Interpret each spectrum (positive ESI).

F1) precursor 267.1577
strong (>30%): 209.117 [C12H17O3+ loss of C3H6O] 267.161 [precursor]
medium (5-30%): 93.071 95.050 [C6H7O+ loss of C9H16O3] 95.086 [C7H11+ loss of C8H12O4] 99.044 [C5H7O2+ loss of C10H16O2] 101.060 [C5H9O2+ loss of C10H14O2] 107.086 [C8H11+ loss of C7H12O4] 109.065 [C7H9O+ loss of C8H14O3] 111.081 [C7H11O+ loss of C8H12O3] 121.101 [C9H13+ loss of C6H10O4] 123.081 [C8H11O+ loss of C7H12O3] 125.060 [C7H9O2+ loss of C8H14O2] 135.080 [C9H11O+ loss of C6H12O3] 141.091 [C8H13O2+ loss of C7H10O2] 145.101 [C11H13+ loss of C4H10O4] 149.096 [C10H13O+ loss of C5H10O3] 167.107 [C10H15O2+ loss of C5H8O2] 181.084 189.128 [C13H17O+ loss of C2H6O3] 191.106 [C12H15O2+ loss of C3H8O2] 207.138 [C13H19O2+ loss of C2H4O2] 211.075 231.138 [C15H19O2+ loss of 2 H2O] 249.115 249.124 249.152 251.126
Best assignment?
Ion C15H23O4+, likely [M+H]+ of C15H22O4; structure open. RT 2.0 min.

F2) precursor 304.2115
strong (>30%): 99.044 [C5H7O2+] 101.060 [C5H9O2+] 139.039 [C7H7O3+ loss of C8H23NO2] 149.096 [C10H13O+ loss of C5H17NO4] 159.091 188.070 207.138 [C13H19O2+ loss of C2H11NO3] 223.136 225.148 [C13H21O3+ loss of C2H9NO2] 243.159 [C13H23O4+ loss of C2H7NO] 287.138
medium (5-30%): 111.082 123.081 [C8H11O+ loss of C7H19NO4] 125.096 [C8H13O+ loss of C7H17NO4] 132.081 137.060 [C8H9O2+ loss of C7H21NO3] 141.093 143.107 [C8H15O2+ loss of C7H15NO3] 144.081 151.041 158.119 170.062 189.130 205.098 205.125 241.143 [C13H21O4+ loss of C2H9NO] 265.118 304.216 [precursor]
What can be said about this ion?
Ion formula probably C15H30NO5+. A better scan would help confirm this. RT 2.0 min.

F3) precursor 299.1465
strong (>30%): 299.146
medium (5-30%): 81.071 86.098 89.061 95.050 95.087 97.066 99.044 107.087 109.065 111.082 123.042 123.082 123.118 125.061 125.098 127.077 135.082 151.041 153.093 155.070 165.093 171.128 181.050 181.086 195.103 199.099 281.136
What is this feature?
Mass differences fit H2O to 281.136. Fragments with one fitting formula: 109.065 C7H9O+, 99.044 C5H7O2+, 95.050 C6H7O+. No confident formula. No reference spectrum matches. RT 2.0 min.

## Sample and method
Listed for the study as a whole: Homo sapiens, environmental samples
Instrument: Orbitrap (Q-Exactive)
Preparation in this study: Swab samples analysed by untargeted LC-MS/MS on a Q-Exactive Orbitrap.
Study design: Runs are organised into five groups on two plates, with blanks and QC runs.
Material: swab
